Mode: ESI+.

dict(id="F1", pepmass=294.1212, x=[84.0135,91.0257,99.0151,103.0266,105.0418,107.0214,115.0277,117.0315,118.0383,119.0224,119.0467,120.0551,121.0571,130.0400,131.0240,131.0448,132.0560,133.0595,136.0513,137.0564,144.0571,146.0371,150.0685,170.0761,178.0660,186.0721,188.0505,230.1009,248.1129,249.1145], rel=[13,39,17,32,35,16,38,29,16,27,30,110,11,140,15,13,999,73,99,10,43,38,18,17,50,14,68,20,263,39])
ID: Fragments with one fitting formula: 120.0551 C6H6N3+. Candidate ion formulas, none certain: C12H16N5O4+ 0.23. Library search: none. Elutes at 92 s.

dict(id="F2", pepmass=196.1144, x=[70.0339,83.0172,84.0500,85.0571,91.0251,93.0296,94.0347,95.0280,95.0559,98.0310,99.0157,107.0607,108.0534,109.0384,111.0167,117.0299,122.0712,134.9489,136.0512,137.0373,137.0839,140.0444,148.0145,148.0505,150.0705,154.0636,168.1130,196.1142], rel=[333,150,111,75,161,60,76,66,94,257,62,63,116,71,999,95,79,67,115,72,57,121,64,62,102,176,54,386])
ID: No confident formula. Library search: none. Elutes at 54 s.

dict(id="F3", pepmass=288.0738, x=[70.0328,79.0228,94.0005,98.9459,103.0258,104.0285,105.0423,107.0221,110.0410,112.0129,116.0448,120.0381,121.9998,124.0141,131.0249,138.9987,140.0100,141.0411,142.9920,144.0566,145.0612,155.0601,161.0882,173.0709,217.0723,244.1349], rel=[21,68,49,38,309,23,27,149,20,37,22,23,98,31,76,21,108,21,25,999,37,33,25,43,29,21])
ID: No confident formula. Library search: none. Elutes at 83 s.

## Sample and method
Organism: Coprinus comatus
Instrument: impact HD
Extract: methanol
Material: mushroom fruiting body tissue
Setting: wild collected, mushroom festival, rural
Dataset: Mount Pisgah Mushrooms 2019 Samples
